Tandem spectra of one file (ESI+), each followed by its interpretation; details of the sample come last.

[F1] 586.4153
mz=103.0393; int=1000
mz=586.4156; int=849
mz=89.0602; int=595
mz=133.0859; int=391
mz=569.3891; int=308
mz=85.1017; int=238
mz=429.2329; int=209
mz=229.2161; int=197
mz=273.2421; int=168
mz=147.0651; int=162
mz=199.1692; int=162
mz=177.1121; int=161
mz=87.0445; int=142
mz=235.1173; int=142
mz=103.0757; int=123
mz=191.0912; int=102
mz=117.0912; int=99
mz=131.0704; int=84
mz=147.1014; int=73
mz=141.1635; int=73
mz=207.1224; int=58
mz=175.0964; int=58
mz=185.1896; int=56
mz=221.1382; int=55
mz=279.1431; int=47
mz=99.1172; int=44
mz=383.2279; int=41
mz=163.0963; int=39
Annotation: Small ions: 147.1014 C7H15O3+, 141.1635 C10H21+, 133.0859 C6H13O3+, 131.0704 C6H11O3+, 117.0912 C6H13O2+, 103.0757 C5H11O2+, 103.0393 C4H7O3+, 89.0602 C4H9O2+, 87.0445 C4H7O2+, 85.1017 C6H13+. Commonly read as 133.0859 (polyethylene glycol unit), 89.0602 (polyethylene glycol unit), though other structures fit. tR 399 s.

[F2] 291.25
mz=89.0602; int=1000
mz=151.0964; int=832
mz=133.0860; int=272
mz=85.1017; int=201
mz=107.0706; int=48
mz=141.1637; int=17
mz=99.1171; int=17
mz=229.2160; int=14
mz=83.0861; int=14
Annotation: Small ions: 89.0602 C4H9O2+, 85.1017 C6H13+. Commonly read as 89.0602 (polyethylene glycol unit), though other structures fit. tR 400 s.

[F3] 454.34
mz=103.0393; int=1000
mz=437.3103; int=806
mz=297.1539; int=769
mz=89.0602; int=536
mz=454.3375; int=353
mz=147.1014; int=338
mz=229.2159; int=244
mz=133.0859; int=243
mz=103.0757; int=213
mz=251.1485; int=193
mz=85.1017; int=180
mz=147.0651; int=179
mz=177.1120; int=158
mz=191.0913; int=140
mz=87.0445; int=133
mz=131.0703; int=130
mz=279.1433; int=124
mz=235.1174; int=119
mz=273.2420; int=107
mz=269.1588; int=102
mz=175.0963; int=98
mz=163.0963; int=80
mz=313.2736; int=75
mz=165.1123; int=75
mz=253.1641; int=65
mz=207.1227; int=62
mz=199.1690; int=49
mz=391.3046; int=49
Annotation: Small ions: 165.1123 C7H17O4+, 147.1014 C7H15O3+, 133.0859 C6H13O3+, 131.0703 C6H11O3+, 103.0757 C5H11O2+, 103.0393 C4H7O3+, 89.0602 C4H9O2+, 87.0445 C4H7O2+, 85.1017 C6H13+. Commonly read as 133.0859 (polyethylene glycol unit), 89.0602 (polyethylene glycol unit), though other structures fit. tR 401 s.

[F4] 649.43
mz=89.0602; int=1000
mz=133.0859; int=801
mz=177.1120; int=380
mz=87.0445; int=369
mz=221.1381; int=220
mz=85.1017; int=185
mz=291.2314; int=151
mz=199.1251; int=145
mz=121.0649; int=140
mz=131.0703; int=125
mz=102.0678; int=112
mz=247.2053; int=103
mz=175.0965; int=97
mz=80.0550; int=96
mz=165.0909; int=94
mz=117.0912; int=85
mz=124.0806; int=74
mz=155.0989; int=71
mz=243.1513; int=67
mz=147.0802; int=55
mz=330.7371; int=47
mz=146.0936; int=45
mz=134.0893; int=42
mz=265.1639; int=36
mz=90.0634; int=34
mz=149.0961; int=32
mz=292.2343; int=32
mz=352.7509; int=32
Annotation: Small ions: 133.0859 C6H13O3+, 131.0703 C6H11O3+, 121.0649 C8H9O+, 117.0912 C6H13O2+, 89.0602 C4H9O2+, 87.0445 C4H7O2+, 85.1017 C6H13+. Commonly read as 133.0859 (polyethylene glycol unit), 89.0602 (polyethylene glycol unit), though other structures fit. tR 401 s.

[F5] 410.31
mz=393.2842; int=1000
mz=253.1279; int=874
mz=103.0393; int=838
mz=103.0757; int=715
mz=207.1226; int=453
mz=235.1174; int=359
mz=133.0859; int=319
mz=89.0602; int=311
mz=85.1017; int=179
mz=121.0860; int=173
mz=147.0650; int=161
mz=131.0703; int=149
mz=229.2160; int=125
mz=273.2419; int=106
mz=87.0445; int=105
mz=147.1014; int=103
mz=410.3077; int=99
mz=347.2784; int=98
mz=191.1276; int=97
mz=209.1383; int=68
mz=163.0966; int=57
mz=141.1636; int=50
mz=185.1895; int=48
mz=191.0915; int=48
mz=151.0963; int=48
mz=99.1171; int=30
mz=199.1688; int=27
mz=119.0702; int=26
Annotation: Small ions: 163.0966 C7H15O4+, 147.1014 C7H15O3+, 141.1636 C10H21+, 133.0859 C6H13O3+, 131.0703 C6H11O3+, 121.0860 C5H13O3+, 103.0757 C5H11O2+, 103.0393 C4H7O3+, 89.0602 C4H9O2+, 87.0445 C4H7O2+, 85.1017 C6H13+. Commonly read as 133.0859 (polyethylene glycol unit), 89.0602 (polyethylene glycol unit), though other structures fit. tR 401 s.

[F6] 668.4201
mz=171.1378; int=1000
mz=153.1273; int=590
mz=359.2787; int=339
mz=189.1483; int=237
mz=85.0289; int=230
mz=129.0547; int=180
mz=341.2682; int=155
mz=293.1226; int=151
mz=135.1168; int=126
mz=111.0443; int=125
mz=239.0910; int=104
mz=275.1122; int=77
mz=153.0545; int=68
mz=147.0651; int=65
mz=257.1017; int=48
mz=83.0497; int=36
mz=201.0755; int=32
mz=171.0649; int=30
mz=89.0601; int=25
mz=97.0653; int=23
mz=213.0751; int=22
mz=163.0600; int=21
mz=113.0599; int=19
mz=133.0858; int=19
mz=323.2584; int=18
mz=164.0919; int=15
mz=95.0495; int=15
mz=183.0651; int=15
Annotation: Small ions: 171.1378 C10H19O2+, 153.1273 C10H17O+, 153.0545 C8H9O3+, 135.1168 C10H15+, 129.0547 C6H9O3+, 111.0443 C6H7O2+, 85.0289 C4H5O2+. tR 406 s.

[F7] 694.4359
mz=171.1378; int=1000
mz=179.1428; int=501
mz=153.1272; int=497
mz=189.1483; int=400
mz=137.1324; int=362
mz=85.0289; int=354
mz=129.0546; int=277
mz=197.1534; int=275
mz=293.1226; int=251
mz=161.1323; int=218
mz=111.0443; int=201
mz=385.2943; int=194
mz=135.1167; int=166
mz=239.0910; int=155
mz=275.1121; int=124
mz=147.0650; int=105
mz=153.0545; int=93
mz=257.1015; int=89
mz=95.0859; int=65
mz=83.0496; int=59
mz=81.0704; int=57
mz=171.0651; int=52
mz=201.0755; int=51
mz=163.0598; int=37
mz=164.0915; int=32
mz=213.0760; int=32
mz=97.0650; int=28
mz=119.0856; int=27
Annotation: Small ions: 171.1378 C10H19O2+, 161.1323 C12H17+, 153.1272 C10H17O+, 153.0545 C8H9O3+, 137.1324 C10H17+, 135.1167 C10H15+, 129.0546 C6H9O3+, 111.0443 C6H7O2+, 95.0859 C7H11+, 85.0289 C4H5O2+, 83.0496 C5H7O+, 81.0704 C6H9+. tR 417 s.

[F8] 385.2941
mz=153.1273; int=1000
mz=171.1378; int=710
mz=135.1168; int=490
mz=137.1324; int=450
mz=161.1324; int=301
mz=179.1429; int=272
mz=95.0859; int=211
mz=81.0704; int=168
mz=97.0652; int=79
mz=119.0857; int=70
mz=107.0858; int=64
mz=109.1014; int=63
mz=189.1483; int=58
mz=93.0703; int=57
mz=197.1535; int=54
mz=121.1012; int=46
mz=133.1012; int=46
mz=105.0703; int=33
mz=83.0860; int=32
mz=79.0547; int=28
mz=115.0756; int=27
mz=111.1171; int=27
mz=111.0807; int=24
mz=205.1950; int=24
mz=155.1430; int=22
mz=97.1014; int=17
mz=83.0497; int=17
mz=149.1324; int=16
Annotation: Small ions: 171.1378 C10H19O2+, 161.1324 C12H17+, 153.1273 C10H17O+, 137.1324 C10H17+, 135.1168 C10H15+, 119.0857 C9H11+, 109.1014 C8H13+, 107.0858 C8H11+, 97.0652 C6H9O+, 95.0859 C7H11+, 93.0703 C7H9+, 81.0704 C6H9+. tR 417 s.

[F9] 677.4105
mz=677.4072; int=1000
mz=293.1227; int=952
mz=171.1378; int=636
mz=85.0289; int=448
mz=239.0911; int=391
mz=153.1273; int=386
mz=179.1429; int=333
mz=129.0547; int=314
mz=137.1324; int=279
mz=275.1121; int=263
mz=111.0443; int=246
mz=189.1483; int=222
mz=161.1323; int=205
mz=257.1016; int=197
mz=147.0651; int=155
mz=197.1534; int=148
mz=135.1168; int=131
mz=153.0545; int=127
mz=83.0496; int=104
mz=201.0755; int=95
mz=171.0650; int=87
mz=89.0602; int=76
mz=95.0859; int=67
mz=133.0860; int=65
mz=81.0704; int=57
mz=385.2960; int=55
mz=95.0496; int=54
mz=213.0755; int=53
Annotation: Small ions: 171.1378 C10H19O2+, 161.1323 C12H17+, 153.1273 C10H17O+, 153.0545 C8H9O3+, 137.1324 C10H17+, 135.1168 C10H15+, 133.0860 C6H13O3+, 129.0547 C6H9O3+, 111.0443 C6H7O2+, 95.0859 C7H11+, 95.0496 C6H7O+, 89.0602 C4H9O2+, 85.0289 C4H5O2+, 83.0496 C5H7O+, 81.0704 C6H9+. tR 419 s.

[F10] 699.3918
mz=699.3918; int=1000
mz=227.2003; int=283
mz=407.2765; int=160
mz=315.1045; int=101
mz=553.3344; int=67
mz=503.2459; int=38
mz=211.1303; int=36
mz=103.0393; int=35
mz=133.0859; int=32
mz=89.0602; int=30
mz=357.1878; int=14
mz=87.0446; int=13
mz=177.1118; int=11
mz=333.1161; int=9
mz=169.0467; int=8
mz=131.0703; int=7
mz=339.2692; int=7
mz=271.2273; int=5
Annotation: Small ions: 133.0859 C6H13O3+, 103.0393 C4H7O3+, 89.0602 C4H9O2+. tR 419 s.

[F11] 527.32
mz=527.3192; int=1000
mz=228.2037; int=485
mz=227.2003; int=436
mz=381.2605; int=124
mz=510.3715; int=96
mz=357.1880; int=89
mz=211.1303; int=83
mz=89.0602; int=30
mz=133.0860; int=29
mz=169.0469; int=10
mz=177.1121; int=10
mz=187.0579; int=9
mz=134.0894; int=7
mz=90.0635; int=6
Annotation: Small ions: 133.0860 C6H13O3+, 89.0602 C4H9O2+. tR 422 s.

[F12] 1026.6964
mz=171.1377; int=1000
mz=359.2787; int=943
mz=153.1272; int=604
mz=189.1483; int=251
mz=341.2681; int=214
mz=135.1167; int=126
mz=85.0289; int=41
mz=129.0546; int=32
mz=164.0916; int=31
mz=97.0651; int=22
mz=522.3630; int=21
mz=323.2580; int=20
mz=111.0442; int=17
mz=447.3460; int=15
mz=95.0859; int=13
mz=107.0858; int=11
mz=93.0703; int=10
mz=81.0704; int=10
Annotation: Small ions: 171.1377 C10H19O2+, 153.1272 C10H17O+, 135.1167 C10H15+. tR 422 s.

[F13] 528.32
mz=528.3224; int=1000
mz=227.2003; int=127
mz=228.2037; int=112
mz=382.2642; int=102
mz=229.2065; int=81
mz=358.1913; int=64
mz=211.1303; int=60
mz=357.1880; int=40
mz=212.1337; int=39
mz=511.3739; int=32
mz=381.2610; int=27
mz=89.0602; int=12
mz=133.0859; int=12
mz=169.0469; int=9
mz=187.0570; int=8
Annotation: Ion formula probably C26H48NaO9+. What was isolated is the M+1 isotope of that ion. tR 424 s.

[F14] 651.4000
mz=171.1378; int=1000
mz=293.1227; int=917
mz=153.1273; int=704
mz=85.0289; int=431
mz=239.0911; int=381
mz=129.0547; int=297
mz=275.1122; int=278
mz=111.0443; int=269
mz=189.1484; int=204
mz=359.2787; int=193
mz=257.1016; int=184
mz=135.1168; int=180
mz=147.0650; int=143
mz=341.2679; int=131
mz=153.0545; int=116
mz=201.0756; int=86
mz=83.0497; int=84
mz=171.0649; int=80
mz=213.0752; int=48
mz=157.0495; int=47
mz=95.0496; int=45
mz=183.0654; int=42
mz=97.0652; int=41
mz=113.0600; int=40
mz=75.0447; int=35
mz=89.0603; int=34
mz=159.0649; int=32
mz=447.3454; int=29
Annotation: Small ions: 171.1378 C10H19O2+, 153.1273 C10H17O+, 153.0545 C8H9O3+, 135.1168 C10H15+, 129.0547 C6H9O3+, 111.0443 C6H7O2+, 85.0289 C4H5O2+, 83.0497 C5H7O+. tR 424 s.

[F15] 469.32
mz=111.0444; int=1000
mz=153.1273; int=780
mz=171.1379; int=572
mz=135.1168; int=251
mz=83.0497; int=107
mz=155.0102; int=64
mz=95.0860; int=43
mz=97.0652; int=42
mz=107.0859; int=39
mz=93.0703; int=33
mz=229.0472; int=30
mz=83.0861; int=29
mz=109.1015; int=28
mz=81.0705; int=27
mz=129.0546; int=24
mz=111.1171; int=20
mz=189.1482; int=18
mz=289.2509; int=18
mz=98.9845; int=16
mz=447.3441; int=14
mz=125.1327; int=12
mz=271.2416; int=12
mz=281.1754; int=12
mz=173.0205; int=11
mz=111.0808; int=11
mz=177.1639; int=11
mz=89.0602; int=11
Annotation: Small ions: 171.1379 C10H19O2+, 153.1273 C10H17O+, 135.1168 C10H15+, 111.0444 C6H7O2+, 83.0497 C5H7O+. tR 424 s.

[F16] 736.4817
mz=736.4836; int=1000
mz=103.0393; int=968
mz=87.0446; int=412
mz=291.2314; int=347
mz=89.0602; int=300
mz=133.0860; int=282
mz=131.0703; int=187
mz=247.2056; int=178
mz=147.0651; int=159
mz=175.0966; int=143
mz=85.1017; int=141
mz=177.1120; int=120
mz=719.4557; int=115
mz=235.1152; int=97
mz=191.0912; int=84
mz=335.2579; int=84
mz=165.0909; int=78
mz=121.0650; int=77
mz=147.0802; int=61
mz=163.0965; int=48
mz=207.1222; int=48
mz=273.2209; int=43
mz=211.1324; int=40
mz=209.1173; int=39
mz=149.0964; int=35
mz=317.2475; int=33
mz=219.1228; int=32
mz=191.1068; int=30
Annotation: Small ions: 133.0860 C6H13O3+, 131.0703 C6H11O3+, 121.0650 C8H9O+, 103.0393 C4H7O3+, 89.0602 C4H9O2+, 87.0446 C4H7O2+, 85.1017 C6H13+. Commonly read as 133.0860 (polyethylene glycol unit), 89.0602 (polyethylene glycol unit), though other structures fit. tR 424 s.

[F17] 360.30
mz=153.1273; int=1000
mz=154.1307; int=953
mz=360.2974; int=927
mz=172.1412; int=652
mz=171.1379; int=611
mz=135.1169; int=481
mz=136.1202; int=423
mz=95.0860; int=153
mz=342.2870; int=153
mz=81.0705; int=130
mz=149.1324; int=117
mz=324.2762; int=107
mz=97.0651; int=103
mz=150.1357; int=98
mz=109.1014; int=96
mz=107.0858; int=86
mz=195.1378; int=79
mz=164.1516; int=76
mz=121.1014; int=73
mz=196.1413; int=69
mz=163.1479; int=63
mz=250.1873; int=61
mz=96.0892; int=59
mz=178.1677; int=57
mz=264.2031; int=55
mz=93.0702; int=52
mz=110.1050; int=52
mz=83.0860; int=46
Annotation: Small ions: 163.1479 C12H19+, 153.1273 C10H17O+, 149.1324 C11H17+, 135.1169 C10H15+, 121.1014 C9H13+, 109.1014 C8H13+, 107.0858 C8H11+, 97.0651 C6H9O+, 95.0860 C7H11+, 93.0702 C7H9+, 81.0705 C6H9+. tR 425 s.

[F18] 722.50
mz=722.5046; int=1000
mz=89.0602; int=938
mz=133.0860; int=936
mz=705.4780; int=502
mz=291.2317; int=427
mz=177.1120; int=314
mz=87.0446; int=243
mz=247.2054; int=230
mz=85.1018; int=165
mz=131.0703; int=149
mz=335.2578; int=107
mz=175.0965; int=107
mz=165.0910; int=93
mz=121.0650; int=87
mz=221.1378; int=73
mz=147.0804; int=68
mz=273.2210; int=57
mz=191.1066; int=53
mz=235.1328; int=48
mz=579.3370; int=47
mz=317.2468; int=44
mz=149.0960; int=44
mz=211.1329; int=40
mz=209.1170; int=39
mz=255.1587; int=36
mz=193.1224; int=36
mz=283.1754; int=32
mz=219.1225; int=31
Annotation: Small ions: 133.0860 C6H13O3+, 131.0703 C6H11O3+, 121.0650 C8H9O+, 89.0602 C4H9O2+, 87.0446 C4H7O2+, 85.1018 C6H13+. Commonly read as 133.0860 (polyethylene glycol unit), 89.0602 (polyethylene glycol unit), though other structures fit. tR 425 s.

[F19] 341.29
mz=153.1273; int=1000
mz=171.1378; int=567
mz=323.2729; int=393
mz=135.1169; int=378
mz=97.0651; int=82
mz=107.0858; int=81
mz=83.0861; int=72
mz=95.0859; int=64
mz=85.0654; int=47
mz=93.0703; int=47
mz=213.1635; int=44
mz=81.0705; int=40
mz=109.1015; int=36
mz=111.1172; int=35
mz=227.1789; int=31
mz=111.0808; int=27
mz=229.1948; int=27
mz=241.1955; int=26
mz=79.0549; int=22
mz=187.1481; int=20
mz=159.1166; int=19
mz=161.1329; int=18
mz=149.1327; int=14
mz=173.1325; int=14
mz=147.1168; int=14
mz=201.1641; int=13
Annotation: Small ions: 135.1169 C10H15+, 107.0858 C8H11+, 97.0651 C6H9O+, 95.0859 C7H11+, 83.0861 C6H11+. tR 425 s.

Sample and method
Source: Homo sapiens
Acquired on: Q Exactive
Study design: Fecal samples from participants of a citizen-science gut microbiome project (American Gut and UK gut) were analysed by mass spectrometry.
Material: feces
Method: Q Exactive
Title: AMG SeedGrant
